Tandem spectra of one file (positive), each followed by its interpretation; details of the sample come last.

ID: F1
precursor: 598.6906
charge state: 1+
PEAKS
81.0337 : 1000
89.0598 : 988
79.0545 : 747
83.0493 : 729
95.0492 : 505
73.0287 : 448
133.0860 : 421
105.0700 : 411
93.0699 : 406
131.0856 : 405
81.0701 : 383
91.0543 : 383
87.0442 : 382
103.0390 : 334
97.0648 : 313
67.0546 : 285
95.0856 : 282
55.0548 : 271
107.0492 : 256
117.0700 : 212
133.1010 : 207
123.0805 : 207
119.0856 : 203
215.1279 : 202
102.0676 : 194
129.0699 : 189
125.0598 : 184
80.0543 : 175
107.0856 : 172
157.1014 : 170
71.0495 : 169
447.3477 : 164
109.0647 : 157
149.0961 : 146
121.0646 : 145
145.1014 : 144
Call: Low-mass fragments fit 157.1014 C12H13+, 149.0961 C10H13O+, 145.1014 C11H13+, 129.0699 C10H9+, 125.0598 C7H9O2+, 123.0805 C8H11O+, 121.0646 C8H9O+, 119.0856 C9H11+, 117.0700 C9H9+, 109.0647 C7H9O+, 107.0856 C8H11+, 107.0492 C7H7O+, 105.0700 C8H9+, 103.0390 C4H7O3+, 97.0648 C6H9O+, 95.0856 C7H11+, 95.0492 C6H7O+, 93.0699 C7H9+, 91.0543 C7H7+, 89.0598 C4H9O2+, 87.0442 C4H7O2+, 83.0493 C5H7O+, 81.0701 C6H9+, 81.0337 C5H5O+, 79.0545 C6H7+, 73.0287 C3H5O2+, 71.0495 C4H7O+, 67.0546 C5H7+, 55.0548 C4H7+. Possible markers: 91.0543 (benzyl or tropylium), 89.0598 (polyethylene glycol unit). Retention 244 s.

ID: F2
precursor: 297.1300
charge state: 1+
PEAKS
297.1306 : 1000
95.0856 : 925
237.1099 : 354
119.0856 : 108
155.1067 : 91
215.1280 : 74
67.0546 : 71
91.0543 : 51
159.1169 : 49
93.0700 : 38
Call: C13H22NaO6+; most likely C13H22O6 as [M+Na]+. No structure assigned. Retention 272 s.
Fragment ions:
- 297.1306 C13H22NaO6+ (precursor)
- 237.1099 C11H18NaO4+
- 215.1280 C11H19O4+
- 159.1169 C12H15+
- 155.1067 C9H15O2+
- 119.0856 C9H11+
- 95.0856 C7H11+
- 93.0700 C7H9+
- 91.0543 C7H7+
- 67.0546 C5H7+
Chance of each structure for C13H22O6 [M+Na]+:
- (3,5-diacetyloxy-2,4-dimethylpentyl) acetate, CC(=O)OCC(C)C(OC(C)=O)C(C)COC(C)=O: 5%
- 2,2-bis(acetyloxymethyl)pentyl acetate, CCCC(COC(C)=O)(COC(C)=O)COC(C)=O: 5%
- 4,7-diacetyloxyheptyl acetate, CC(=O)OCCCC(CCCOC(C)=O)OC(C)=O: 4%
- none of these: 86%

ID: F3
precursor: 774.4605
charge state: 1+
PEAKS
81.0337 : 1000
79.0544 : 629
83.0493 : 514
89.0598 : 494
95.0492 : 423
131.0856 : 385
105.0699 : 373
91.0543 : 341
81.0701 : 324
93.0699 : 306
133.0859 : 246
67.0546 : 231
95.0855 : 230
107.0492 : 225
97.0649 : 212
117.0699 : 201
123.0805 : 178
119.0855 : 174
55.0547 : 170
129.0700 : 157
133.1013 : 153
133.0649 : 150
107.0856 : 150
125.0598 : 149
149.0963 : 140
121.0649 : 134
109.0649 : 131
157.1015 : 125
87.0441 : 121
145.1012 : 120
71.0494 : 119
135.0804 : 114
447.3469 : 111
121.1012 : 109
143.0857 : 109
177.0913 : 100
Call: Low-mass fragments fit 157.1015 C12H13+, 149.0963 C10H13O+, 145.1012 C11H13+, 143.0857 C11H11+, 135.0804 C9H11O+, 129.0700 C10H9+, 125.0598 C7H9O2+, 123.0805 C8H11O+, 121.1012 C9H13+, 121.0649 C8H9O+, 119.0855 C9H11+, 117.0699 C9H9+, 109.0649 C7H9O+, 107.0856 C8H11+, 107.0492 C7H7O+, 105.0699 C8H9+, 97.0649 C6H9O+, 95.0855 C7H11+, 95.0492 C6H7O+, 93.0699 C7H9+, 91.0543 C7H7+, 89.0598 C4H9O2+, 87.0441 C4H7O2+, 83.0493 C5H7O+, 81.0701 C6H9+, 81.0337 C5H5O+, 79.0544 C6H7+, 71.0494 C4H7O+, 67.0546 C5H7+, 55.0547 C4H7+. Possible markers: 91.0543 (benzyl or tropylium), 89.0598 (polyethylene glycol unit). Retention 252 s.

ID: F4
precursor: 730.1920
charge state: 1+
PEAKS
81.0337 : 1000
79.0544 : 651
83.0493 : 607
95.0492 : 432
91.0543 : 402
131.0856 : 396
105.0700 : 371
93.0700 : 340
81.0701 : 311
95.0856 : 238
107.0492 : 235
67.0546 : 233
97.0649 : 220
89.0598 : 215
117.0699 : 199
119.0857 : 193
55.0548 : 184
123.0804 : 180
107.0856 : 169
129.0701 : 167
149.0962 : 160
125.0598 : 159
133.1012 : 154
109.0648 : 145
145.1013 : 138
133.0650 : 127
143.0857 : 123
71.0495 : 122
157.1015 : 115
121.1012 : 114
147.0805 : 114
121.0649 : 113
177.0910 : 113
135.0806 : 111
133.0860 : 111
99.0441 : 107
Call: Low-mass fragments fit 157.1015 C12H13+, 149.0962 C10H13O+, 145.1013 C11H13+, 143.0857 C11H11+, 135.0806 C9H11O+, 129.0701 C10H9+, 125.0598 C7H9O2+, 123.0804 C8H11O+, 121.1012 C9H13+, 121.0649 C8H9O+, 119.0857 C9H11+, 117.0699 C9H9+, 109.0648 C7H9O+, 107.0856 C8H11+, 107.0492 C7H7O+, 105.0700 C8H9+, 99.0441 C5H7O2+, 97.0649 C6H9O+, 95.0856 C7H11+, 95.0492 C6H7O+, 93.0700 C7H9+, 91.0543 C7H7+, 89.0598 C4H9O2+, 83.0493 C5H7O+, 81.0701 C6H9+, 81.0337 C5H5O+, 79.0544 C6H7+, 71.0495 C4H7O+, 67.0546 C5H7+, 55.0548 C4H7+. Possible markers: 91.0543 (benzyl or tropylium), 89.0598 (polyethylene glycol unit). Tentative formulas, best first: C41H32NO12+ (100% of fragment height). Retention 263 s.

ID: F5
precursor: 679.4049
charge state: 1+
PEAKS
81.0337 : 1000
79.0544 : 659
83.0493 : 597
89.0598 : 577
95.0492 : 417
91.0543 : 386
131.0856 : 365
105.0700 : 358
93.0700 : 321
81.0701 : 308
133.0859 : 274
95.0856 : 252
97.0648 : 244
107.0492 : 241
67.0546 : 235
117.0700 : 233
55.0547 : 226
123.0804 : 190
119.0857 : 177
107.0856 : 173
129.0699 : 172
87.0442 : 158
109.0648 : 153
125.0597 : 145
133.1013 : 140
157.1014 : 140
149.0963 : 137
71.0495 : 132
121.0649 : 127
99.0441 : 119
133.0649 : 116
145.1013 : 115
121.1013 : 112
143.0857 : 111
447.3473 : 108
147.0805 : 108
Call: Tentative formulas, best first: C37H59O11+ (100% of fragment height). Top candidate: [M+H]+ of C37H58O11. Assuming C37H59O11+: fragments: 447.3473 C28H47O4+, 157.1014 C12H13+, 149.0963 C10H13O+, 147.0805 C10H11O+, 145.1013 C11H13+, 143.0857 C11H11+, 133.0649 C9H9O+, 129.0699 C10H9+, 125.0597 C7H9O2+, 123.0804 C8H11O+, 121.1013 C9H13+, 121.0649 C8H9O+, 119.0857 C9H11+, 117.0700 C9H9+, 109.0648 C7H9O+, 107.0856 C8H11+, 107.0492 C7H7O+, 105.0700 C8H9+, 99.0441 C5H7O2+, 97.0648 C6H9O+, 95.0856 C7H11+, 95.0492 C6H7O+, 93.0700 C7H9+, 91.0543 C7H7+, 87.0442 C4H7O2+, 83.0493 C5H7O+, 81.0701 C6H9+, 81.0337 C5H5O+, 79.0544 C6H7+, 71.0495 C4H7O+, 67.0546 C5H7+, 55.0547 C4H7+. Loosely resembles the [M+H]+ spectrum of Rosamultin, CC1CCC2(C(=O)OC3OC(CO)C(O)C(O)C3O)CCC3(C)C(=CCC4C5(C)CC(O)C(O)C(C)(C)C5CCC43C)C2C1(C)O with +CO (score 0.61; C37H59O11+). Retention 255 s.

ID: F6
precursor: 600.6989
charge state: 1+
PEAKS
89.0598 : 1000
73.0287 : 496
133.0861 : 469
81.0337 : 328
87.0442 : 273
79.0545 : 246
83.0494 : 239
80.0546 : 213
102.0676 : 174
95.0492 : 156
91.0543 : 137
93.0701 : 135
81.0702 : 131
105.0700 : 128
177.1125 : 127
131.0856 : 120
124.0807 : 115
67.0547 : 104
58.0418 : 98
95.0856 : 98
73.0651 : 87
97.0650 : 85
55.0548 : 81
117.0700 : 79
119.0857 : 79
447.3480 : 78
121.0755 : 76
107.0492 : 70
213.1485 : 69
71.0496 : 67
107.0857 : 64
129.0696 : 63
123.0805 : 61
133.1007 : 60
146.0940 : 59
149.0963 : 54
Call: Low-mass fragments fit 149.0963 C10H13O+, 129.0696 C10H9+, 123.0805 C8H11O+, 119.0857 C9H11+, 117.0700 C9H9+, 107.0857 C8H11+, 107.0492 C7H7O+, 105.0700 C8H9+, 97.0650 C6H9O+, 95.0856 C7H11+, 95.0492 C6H7O+, 93.0701 C7H9+, 91.0543 C7H7+, 89.0598 C4H9O2+, 87.0442 C4H7O2+, 83.0494 C5H7O+, 81.0702 C6H9+, 81.0337 C5H5O+, 79.0545 C6H7+, 73.0651 C4H9O+, 73.0287 C3H5O2+, 71.0496 C4H7O+, 67.0547 C5H7+, 55.0548 C4H7+. Possible markers: 89.0598 (polyethylene glycol unit). Retention 270 s.

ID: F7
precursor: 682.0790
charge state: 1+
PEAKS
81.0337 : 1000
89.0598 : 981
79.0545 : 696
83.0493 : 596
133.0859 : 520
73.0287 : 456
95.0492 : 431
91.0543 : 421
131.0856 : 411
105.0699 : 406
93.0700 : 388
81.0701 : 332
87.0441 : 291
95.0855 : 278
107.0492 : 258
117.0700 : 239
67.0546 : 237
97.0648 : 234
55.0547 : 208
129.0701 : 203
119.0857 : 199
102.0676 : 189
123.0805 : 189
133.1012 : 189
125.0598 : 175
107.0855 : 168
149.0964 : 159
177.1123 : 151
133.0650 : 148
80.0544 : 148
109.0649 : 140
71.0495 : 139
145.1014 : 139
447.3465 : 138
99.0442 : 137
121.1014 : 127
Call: Low-mass fragments fit 149.0964 C10H13O+, 145.1014 C11H13+, 129.0701 C10H9+, 125.0598 C7H9O2+, 123.0805 C8H11O+, 121.1014 C9H13+, 119.0857 C9H11+, 117.0700 C9H9+, 109.0649 C7H9O+, 107.0855 C8H11+, 107.0492 C7H7O+, 105.0699 C8H9+, 99.0442 C5H7O2+, 97.0648 C6H9O+, 95.0855 C7H11+, 95.0492 C6H7O+, 93.0700 C7H9+, 91.0543 C7H7+, 89.0598 C4H9O2+, 87.0441 C4H7O2+, 83.0493 C5H7O+, 81.0701 C6H9+, 81.0337 C5H5O+, 79.0545 C6H7+, 73.0287 C3H5O2+, 71.0495 C4H7O+, 67.0546 C5H7+, 55.0547 C4H7+. Possible markers: 91.0543 (benzyl or tropylium), 89.0598 (polyethylene glycol unit). Tentative formulas, best first: C29H20N3O17+ (100% of fragment height). Retention 275 s.

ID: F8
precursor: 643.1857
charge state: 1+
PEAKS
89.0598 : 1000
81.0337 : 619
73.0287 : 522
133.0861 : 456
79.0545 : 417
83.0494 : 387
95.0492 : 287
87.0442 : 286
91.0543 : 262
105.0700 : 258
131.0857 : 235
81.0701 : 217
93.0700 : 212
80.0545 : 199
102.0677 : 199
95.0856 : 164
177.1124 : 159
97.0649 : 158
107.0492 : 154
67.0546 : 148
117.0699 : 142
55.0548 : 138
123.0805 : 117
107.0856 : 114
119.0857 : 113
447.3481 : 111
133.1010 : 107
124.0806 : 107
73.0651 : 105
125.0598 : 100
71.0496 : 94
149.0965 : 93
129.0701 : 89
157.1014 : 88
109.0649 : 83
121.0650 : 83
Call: Low-mass fragments fit 157.1014 C12H13+, 149.0965 C10H13O+, 129.0701 C10H9+, 125.0598 C7H9O2+, 123.0805 C8H11O+, 121.0650 C8H9O+, 119.0857 C9H11+, 117.0699 C9H9+, 109.0649 C7H9O+, 107.0856 C8H11+, 107.0492 C7H7O+, 105.0700 C8H9+, 97.0649 C6H9O+, 95.0856 C7H11+, 95.0492 C6H7O+, 93.0700 C7H9+, 91.0543 C7H7+, 89.0598 C4H9O2+, 87.0442 C4H7O2+, 83.0494 C5H7O+, 81.0701 C6H9+, 81.0337 C5H5O+, 79.0545 C6H7+, 73.0651 C4H9O+, 73.0287 C3H5O2+, 71.0496 C4H7O+, 67.0546 C5H7+, 55.0548 C4H7+. Possible markers: 91.0543 (benzyl or tropylium), 89.0598 (polyethylene glycol unit). Tentative formulas, best first: C28H35O17+ (96% of fragment height). Retention 265 s.

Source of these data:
Acquired on: Q Exactive
Method: C18 RP-UHPLC Q Exactive positive
Run type: blank
Data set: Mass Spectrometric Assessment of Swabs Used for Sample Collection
Tags: Swab, metabolomics, GNPS, feces
